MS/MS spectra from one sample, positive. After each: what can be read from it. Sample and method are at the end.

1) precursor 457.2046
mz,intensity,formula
457.204,10,precursor
375.102,6,
345.061,3,
301.161,3,
300.175,3,
283.170,4,C19H23O2+
282.176,28,
281.173,100,C14H26NaO4+
279.155,3,
249.138,2,
203.069,2,
185.136,2,
159.120,3,
151.074,4,
149.024,2,
133.102,2,
Call: Ion C20H34NaO10+, likely [M+Na]+ of C20H34O10; structure open. This ion alone may not settle the call. Confidence 0.85. Eluted at 239 s.

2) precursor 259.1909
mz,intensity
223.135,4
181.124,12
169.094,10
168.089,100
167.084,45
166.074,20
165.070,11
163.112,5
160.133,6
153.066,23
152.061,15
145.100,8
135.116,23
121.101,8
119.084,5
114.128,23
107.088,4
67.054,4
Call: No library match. No formula scored well. Small ions: 114.128 C7H16N+. Eluted at 241 s.

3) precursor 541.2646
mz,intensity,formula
365.231,7,C21H33O5+
348.225,18,
347.221,87,C21H31O4+
330.215,22,
329.210,100,C21H29O3+
317.209,9,C20H29O3+
311.201,28,C21H27O2+
299.201,21,C20H27O2+
293.189,9,C21H25O+
287.200,10,C19H27O2+
283.203,9,C20H27O+
271.204,12,C19H27O+
269.191,12,C19H25O+
253.195,11,C19H25+
243.175,11,C17H23O+
225.163,9,C17H21+
149.131,15,C11H17+
141.017,8,C6H5O4+
Call: [M+H]+ of C27H40O11; a weak lead is CC12CCC(OC3OC(C(=O)O)C(O)C(O)C3O)CC1CCC1C2C(=O)CC2(C)C1CCC2(O)C(=O)CO or something close to it. Class: Steroids and steroid derivatives. Confidence 0.51. Eluted at 243 s.
Possible structures for C27H40O11 [M+H]+ (probability): 33% CC12CCC(OC3OC(C(=O)O)C(O)C(O)C3O)CC1CCC1C2C(=O)CC2(C)C1CCC2(O)C(=O)CO; 23% CC12CCC(O)CC1CCC1C2C(=O)CC2(C)C1CCC2(O)C(=O)COC1OC(C(=O)O)C(O)C(O)C1O; 44% something else

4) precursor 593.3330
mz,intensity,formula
593.333,18,precursor
591.317,15,
470.263,4,C26H36N3O5+
469.255,10,C28H37O6+
468.248,11,C26H34N3O5+
467.239,4,C28H35O6+
466.235,5,
345.175,14,
344.171,70,C19H24N2O4+•
343.165,100,C19H23N2O4+
Call: Ion C33H45N4O6+, likely [M+H]+ of C33H44N4O6; structure open. Class: Tetrapyrroles and derivatives. Confidence 0.88. Eluted at 246 s.
Possible structures for C33H44N4O6 [M+H]+ (probability): 12% CCC1=C(C)C(=O)NC1CC1=NC(=Cc2[nH]c(CC3NC(=O)C(CC)C3C)c(C)c2CCC(=O)O)C(CCC(=O)O)=C1C (in silico); 4% CCC=C(C)C(Cc1[nH]c(C=C2N=C(CC3NC(=O)C(C)=C3CC)C(C)=C2CCC(=O)O)c(CCC(=O)O)c1C)NC=O; 84% something else

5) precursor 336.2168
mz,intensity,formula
336.217,24,precursor
277.144,15,C16H21O4+ loss of C3H9N
193.051,4,
175.110,10,
157.102,4,
157.048,8,
147.116,35,C11H15+
144.102,12,C7H14NO2+
137.058,4,
133.102,7,C10H13+
133.064,6,C9H9O+
119.085,9,C9H11+
109.064,4,C7H9O+
105.070,14,C8H9+
91.053,9,C7H7+
86.031,5,
85.028,100,C4H5O2+
79.054,5,C6H7+
Call: A weak lead: CAR 12:4, C19H29NO4, [M+H]+. Confidence 0.62. Eluted at 253 s.

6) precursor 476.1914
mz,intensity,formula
304.194,6,
303.179,16,
302.175,100,C18H24NO3+
301.163,12,
300.159,58,C18H22NO3+
251.125,4,
216.073,11,
215.069,78,C13H11O3+
197.059,14,C13H9O2+
187.075,20,C12H11O2+
179.131,5,
173.059,5,C11H9O2+
169.064,28,C12H9O+
164.106,6,C10H14NO+
149.060,10,C9H9O2+
141.070,8,C11H9+
112.075,28,C6H10NO+
86.096,7,C5H12N+
Call: Tentative composition C24H30NO9+. Confidence 0.59. Eluted at 253 s.

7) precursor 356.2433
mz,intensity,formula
356.244,100,precursor
213.074,7,C10H13O5+
153.126,28,C10H17O+
145.050,4,
144.101,24,C7H14NO2+
136.119,10,
135.117,98,C10H15+
111.079,5,C7H11O+
109.100,17,
107.085,33,C8H11+
97.065,11,C6H9O+
95.085,13,C7H11+
93.070,38,C7H9+
85.028,10,C4H5O2+
81.070,9,C6H9+
79.054,14,C6H7+
71.049,5,C4H7O+
69.069,4,C5H9+
Call: Ion C19H34NO5+, likely [M+H]+ of C19H33NO5; structure open. Confidence 0.71. Eluted at 256 s.

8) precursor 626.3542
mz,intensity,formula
624.030,27,
623.030,52,
432.313,7,
415.302,38,
414.300,100,C26H40NO3+
340.275,6,
339.268,30,C24H35O+
330.190,8,C16H28NO6+
329.184,32,C16H27NO6+•
322.259,7,
321.258,19,C24H33+
252.157,14,C14H22NO3+
175.148,9,C13H19+
163.145,6,
162.136,7,
158.082,17,
149.131,6,
141.016,7,
Call: Ion C32H52NO11+, likely [M+H]+ of C32H51NO11; structure open. Class: Steroids and steroid derivatives. Confidence 0.90. Eluted at 258 s.
Possible structures for C32H51NO11 [M+H]+ (probability): 18% Glycochenodeoxycholic acid 3-glucuronide, CC(CCC(=O)NCC(=O)O)C1CCC2C3C(O)CC4CC(OC5OC(C(=O)O)C(O)C(O)C5O)CCC4(C)C3CCC12C; 3% CC(CCC(=O)NCC(=O)O)C1CCC2C3CCC4CC(OC5OC(C(=O)O)C(O)C(O)C5O)CCC4(C)C3CC(O)C12C (in silico); 79% something else

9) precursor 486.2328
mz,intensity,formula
314.175,17,
313.103,12,
275.166,58,C20H21N+•
257.156,26,
247.170,26,C16H23O2+
235.059,32,C12H11O5+
229.086,29,C14H13O3+
218.053,27,
217.049,92,C12H9O4+
189.091,17,C12H13O2+
178.093,14,
177.091,100,C11H13O2+
175.041,16,
169.066,13,
163.073,25,
153.054,13,C8H9O3+
141.018,25,C6H5O4+
137.060,38,C8H9O2+
Call: Composition C23H36NO10+; not identified further. This scan alone may not settle the call. Confidence 0.97. Eluted at 258 s.

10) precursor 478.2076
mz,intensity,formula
305.195,4,
304.191,37,C18H26NO3+
303.178,21,
302.175,100,C18H24NO3+
300.160,4,C18H22NO3+
219.101,2,
217.084,3,
215.071,5,C13H11O3+
201.090,3,
194.153,2,
182.153,7,C11H20NO+
180.137,2,
179.131,5,
175.076,2,
168.137,2,
123.043,13,C7H7O2+
112.074,8,C6H10NO+
86.096,7,C5H12N+
Call: Tentative composition C24H32NO9+. Confidence 0.58. Eluted at 260 s.

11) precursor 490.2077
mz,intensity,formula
488.299,15,
316.190,20,C19H26NO3+
315.182,10,
314.176,35,C19H24NO3+
281.225,6,C21H29+
230.094,19,C14H14O3+•
229.085,100,C14H13O3+
201.091,19,C13H13O2+
197.059,21,C13H9O2+
189.091,7,C12H13O2+
169.065,39,C12H9O+
164.107,9,C10H14NO+
163.074,7,C10H11O2+
141.071,12,
131.047,9,
113.019,6,
112.074,41,C6H10NO+
84.081,7,C5H10N+
Call: Ion C25H32NO9+, likely [M+H]+ of C25H31NO9; structure open. Confidence 0.86. Eluted at 261 s.
Possible structures for C25H31NO9 [M+H]+ (probability): 15% COc1cc(C=CC=CC=CC(=O)N2CCCCC2)ccc1OC1OC(C(=O)O)C(O)C(O)C1O (in silico); 85% something else

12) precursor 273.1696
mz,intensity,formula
219.137,14,C14H19O2+ loss of 3 H2O
196.141,18,
195.137,73,C12H19O2+ loss of C2H6O3
177.127,53,C12H17O+ loss of C2H8O4
173.132,16,C13H17+
159.117,100,C12H15+
149.132,80,C11H17+
135.115,55,C10H15+
135.079,32,C9H11O+
133.101,38,C10H13+
131.084,19,
117.069,21,C9H9+
107.083,23,
105.069,22,C8H9+
95.085,33,C7H11+
93.070,39,C7H9+
91.053,19,C7H7+
81.069,36,C6H9+
Call: A weak lead: FA 14:2;O3, C14H24O5, [M+H]+. Confidence 0.57. Eluted at 263 s.

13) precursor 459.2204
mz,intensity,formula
459.219,13,precursor
286.177,5,
284.193,15,
283.189,100,
281.174,5,C16H25O4+
251.184,4,
249.112,7,C14H17O4+
247.172,6,
207.100,15,C12H15O3+
187.147,3,
185.134,4,
179.108,4,
161.100,4,
151.072,4,
140.069,5,
121.101,4,
119.084,4,C9H11+
95.084,8,C7H11+
Call: Ion C20H36NaO10+, likely [M+Na]+ of C20H36O10; structure open. Confidence 0.80. Eluted at 266 s.

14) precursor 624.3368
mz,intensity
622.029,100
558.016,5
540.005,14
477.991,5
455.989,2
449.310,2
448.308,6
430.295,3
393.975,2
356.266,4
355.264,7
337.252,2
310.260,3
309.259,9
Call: Tentative composition C32H50NO11+. This scan alone may not settle the call. Much of the strong signal is not assigned to this ion. Eluted at 269 s.

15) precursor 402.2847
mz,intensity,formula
402.286,100,precursor
322.143,7,
241.179,6,C14H25O3+
223.169,10,C14H23O2+
199.167,11,
181.157,20,C12H21O+
164.154,7,
163.148,30,C12H19+
155.143,45,C10H19O+
144.101,14,C7H14NO2+
138.136,6,
137.132,29,C10H17+
121.102,13,C9H13+
107.084,10,
95.086,19,C7H11+
93.070,10,C7H9+
85.028,14,C4H5O2+
81.070,13,C6H9+
Call: Ion C21H40NO6+, likely [M+H]+ of C21H39NO6; structure open. Confidence 0.89. Eluted at 271 s.

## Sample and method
Sample origin: Homo sapiens
MS platform: maXis
Treatment: storage in fridge for 24 hours
Material: urine
Study: Urine Storage Study 5.16.22
Tags: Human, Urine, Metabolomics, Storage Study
